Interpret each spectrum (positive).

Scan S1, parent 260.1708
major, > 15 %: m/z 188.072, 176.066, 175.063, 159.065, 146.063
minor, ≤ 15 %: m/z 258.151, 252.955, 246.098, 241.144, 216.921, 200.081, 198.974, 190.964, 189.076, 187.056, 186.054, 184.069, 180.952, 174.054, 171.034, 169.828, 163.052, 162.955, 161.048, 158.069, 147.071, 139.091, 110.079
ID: Reads as calcium adduct ion (CaC15H26N+). A better scan would help confirm this. tR 302 s.

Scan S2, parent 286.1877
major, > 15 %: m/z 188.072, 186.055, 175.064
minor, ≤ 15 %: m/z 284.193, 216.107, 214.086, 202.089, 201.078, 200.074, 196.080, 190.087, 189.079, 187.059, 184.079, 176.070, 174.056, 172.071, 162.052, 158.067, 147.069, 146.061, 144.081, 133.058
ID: Reads as calcium adduct ion (CaC15H29NNa+). tR 304 s.

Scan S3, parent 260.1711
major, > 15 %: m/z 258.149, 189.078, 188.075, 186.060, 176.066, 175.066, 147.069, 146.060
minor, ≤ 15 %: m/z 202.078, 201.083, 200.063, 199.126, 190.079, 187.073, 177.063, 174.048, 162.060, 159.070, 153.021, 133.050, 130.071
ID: Reads as calcium adduct ion (CaC15H26N+). A better scan would help confirm this. tR 305 s.

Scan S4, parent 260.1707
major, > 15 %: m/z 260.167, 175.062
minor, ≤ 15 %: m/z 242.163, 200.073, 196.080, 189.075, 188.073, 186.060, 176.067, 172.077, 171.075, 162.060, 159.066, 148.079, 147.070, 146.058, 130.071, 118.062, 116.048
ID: Reads as calcium adduct ion (CaC15H26N+). A better scan would help confirm this. tR 307 s.

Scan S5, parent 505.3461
major, > 15 %: m/z 171.138 [C10H19O2+], 153.129 [C10H17O+], 135.117 [C10H15+]
minor, ≤ 15 %: m/z 503.351, 189.146, 172.140, 155.141, 154.132, 136.127, 129.084, 115.075, 111.119, 109.101, 108.092, 107.085, 97.067, 95.088, 93.072, 83.091, 83.050, 82.072, 69.073
ID: [M+H]+ of C26H48O9; probably Rha-C10-C10, CCCCCCCC(CC(=O)O)OC(=O)CC(CCCCCCC)OC1OC(C)C(O)C(O)C1O or a near isomer. Class: Fatty Acyls. tR 307 s.
Possible structures for C26H48O9 [M+H]+ (probability): Rha-C10-C10, CCCCCCCC(CC(=O)O)OC(=O)CC(CCCCCCC)OC1OC(C)C(O)C(O)C1O, p=80%; not listed, p=20%

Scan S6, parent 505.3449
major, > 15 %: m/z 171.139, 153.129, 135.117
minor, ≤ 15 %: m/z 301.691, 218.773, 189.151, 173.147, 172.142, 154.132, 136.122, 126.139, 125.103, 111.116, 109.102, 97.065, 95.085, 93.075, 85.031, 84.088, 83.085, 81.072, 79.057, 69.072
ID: [M+H]+ of C26H48O9; probably Rha-C10-C10, CCCCCCCC(CC(=O)O)OC(=O)CC(CCCCCCC)OC1OC(C)C(O)C(O)C1O or a near isomer. Some main peaks are unassigned, so the spectrum may be mixed. tR 309 s.

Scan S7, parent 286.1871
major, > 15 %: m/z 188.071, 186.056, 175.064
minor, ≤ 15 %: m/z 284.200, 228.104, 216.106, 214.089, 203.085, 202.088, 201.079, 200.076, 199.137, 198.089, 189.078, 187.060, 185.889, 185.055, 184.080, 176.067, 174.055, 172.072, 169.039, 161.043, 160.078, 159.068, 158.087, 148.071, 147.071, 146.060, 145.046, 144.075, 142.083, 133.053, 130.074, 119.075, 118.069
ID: Reads as calcium adduct ion (CaC15H29NNa+). tR 313 s.

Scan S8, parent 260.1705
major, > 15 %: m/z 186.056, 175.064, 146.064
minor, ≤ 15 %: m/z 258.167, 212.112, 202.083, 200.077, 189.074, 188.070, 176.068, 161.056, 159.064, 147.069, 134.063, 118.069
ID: Reads as calcium adduct ion (CaC15H26N+). A better scan would help confirm this. tR 313 s.

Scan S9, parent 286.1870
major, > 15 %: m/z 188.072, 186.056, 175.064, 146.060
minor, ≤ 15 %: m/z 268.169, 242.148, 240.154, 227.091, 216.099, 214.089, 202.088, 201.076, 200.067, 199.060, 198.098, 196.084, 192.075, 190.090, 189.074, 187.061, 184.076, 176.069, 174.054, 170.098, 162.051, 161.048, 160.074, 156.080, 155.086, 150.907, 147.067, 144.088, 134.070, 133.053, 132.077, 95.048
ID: Reads as calcium adduct ion (CaC15H29NNa+). tR 315 s.

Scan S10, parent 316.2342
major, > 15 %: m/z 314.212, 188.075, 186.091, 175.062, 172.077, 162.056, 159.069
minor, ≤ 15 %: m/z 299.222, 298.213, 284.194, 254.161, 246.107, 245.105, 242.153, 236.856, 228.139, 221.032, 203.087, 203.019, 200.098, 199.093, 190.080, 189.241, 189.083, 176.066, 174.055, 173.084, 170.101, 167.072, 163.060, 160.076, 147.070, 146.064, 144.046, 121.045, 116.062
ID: Reads as magnesium adduct ion (MgC16H33N2ONa+). tR 317 s.

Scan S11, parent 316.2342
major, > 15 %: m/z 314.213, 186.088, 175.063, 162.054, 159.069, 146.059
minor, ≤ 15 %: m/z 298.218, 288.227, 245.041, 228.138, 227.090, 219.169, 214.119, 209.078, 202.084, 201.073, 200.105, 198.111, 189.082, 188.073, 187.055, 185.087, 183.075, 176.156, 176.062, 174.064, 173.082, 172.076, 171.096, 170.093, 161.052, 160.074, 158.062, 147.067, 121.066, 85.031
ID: Reads as magnesium adduct ion (MgC16H33N2ONa+). tR 319 s.

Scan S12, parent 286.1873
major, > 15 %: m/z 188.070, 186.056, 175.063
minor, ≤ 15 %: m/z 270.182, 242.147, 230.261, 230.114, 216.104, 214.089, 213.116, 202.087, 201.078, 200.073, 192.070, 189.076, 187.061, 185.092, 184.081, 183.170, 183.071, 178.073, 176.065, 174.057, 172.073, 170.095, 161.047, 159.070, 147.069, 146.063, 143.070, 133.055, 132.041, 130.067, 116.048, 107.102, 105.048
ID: Reads as calcium adduct ion (CaC15H29NNa+). tR 321 s.

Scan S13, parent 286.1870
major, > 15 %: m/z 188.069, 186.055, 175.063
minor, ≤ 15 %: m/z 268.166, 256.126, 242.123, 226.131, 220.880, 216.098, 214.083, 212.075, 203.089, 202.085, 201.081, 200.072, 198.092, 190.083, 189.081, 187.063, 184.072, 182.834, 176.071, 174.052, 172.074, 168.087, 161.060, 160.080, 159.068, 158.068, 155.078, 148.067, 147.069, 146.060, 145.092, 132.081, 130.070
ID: Reads as calcium adduct ion (CaC17H28N+). tR 323 s.

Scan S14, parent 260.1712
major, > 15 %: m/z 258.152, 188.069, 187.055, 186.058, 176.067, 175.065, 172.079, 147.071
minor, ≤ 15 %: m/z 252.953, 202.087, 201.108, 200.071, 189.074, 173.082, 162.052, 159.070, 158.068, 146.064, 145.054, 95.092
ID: Reads as calcium adduct ion (CaC15H26N+). A better scan would help confirm this. tR 324 s.

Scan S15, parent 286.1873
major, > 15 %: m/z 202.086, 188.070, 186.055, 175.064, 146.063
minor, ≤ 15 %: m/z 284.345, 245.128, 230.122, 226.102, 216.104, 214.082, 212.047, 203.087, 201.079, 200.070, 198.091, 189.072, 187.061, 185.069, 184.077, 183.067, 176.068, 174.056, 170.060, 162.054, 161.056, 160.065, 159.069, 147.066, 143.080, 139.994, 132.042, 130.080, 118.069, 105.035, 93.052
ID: Reads as calcium adduct ion (CaC17H28N+). tR 325 s.

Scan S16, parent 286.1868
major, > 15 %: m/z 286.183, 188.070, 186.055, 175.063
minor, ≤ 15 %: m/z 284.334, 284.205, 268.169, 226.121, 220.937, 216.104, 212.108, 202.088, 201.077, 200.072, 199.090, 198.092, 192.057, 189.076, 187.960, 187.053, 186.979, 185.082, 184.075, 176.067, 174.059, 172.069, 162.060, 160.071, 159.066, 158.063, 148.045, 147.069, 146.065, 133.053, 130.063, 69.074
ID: Reads as calcium adduct ion (CaC15H29NNa+). tR 331 s.

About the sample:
Organism: Pseudomonas aeruginosa
Mass spectrometer: microTOF LC
Extract: ethyl acetate/methanol
Strain: PA14
Genotype: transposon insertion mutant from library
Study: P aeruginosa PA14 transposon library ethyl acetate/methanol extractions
Keywords: proteomics
Accession: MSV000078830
